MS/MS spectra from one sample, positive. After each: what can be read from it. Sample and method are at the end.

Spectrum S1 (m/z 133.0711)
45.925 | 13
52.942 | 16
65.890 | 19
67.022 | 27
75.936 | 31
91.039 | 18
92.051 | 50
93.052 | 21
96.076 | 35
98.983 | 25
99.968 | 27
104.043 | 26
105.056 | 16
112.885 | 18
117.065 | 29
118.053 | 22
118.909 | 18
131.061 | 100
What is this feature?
By mass alone: 91.039 C3H7O3+. Retention 0.0 min.

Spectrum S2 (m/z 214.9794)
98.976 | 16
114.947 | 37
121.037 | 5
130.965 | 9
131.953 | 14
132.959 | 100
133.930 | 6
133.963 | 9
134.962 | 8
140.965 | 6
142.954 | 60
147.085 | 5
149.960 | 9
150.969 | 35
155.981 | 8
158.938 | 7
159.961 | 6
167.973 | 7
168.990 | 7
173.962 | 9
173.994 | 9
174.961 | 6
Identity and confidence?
Likely inorganic or metal-containing ion. This scan alone may not settle the call. (p = 0.78). Retention 0.1 min.

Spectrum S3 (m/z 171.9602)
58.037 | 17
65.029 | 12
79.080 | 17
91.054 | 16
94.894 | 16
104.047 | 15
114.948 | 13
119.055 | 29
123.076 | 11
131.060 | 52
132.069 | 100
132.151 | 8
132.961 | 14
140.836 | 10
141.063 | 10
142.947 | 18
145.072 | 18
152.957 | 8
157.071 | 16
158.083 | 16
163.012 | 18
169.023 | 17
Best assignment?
Unknown. Retention 0.1 min.

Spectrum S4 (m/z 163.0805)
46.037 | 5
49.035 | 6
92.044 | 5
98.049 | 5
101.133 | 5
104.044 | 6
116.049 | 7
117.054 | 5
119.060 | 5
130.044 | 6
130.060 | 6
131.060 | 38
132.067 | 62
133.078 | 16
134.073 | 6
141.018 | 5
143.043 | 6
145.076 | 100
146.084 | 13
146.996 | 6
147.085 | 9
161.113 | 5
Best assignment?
Unassigned. Retention 0.6 min.

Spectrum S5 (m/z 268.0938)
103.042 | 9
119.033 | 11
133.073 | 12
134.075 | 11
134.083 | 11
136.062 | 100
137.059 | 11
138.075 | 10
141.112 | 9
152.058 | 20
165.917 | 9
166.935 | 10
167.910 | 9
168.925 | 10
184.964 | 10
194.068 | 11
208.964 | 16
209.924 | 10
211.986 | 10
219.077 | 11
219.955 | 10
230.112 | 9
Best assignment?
Ranked ion formulas (unconfirmed): C9H19NO6P+, score 0.11. Retention 0.6 min.

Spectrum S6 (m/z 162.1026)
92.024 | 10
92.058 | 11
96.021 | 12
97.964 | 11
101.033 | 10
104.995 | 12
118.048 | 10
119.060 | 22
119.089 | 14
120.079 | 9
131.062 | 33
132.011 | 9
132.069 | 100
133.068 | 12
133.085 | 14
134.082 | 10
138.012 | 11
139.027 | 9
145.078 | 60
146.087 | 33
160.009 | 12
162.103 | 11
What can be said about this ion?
Likely formula C9H11N3 ([M+H]+, ion C9H12N3+). Retention 0.8 min.

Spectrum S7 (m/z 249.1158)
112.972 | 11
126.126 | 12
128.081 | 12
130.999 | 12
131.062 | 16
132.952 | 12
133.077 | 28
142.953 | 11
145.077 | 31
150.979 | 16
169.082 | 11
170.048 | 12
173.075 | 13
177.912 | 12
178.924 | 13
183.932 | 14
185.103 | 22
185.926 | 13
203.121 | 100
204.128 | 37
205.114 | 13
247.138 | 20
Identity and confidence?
Mass differences fit CH2O2 + H2O to 185.103. Retention 1.5 min.

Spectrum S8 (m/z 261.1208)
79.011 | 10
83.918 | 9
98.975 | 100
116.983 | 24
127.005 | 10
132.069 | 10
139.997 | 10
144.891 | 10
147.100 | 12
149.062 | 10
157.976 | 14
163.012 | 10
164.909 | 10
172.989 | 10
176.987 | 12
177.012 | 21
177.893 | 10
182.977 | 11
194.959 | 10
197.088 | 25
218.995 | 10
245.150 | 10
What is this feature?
Best ion formula, uncertain: C14H17N2O3+. This scan alone may not settle the call. Some main peaks are unassigned, so the spectrum may be mixed. Retention 1.6 min.

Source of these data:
MS platform: impact
Extract: aerosol headspace collection
Method: injection 10 uL
Material: sea spray aerosol
Data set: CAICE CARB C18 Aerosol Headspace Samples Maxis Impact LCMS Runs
Tags: CAICE
MassIVE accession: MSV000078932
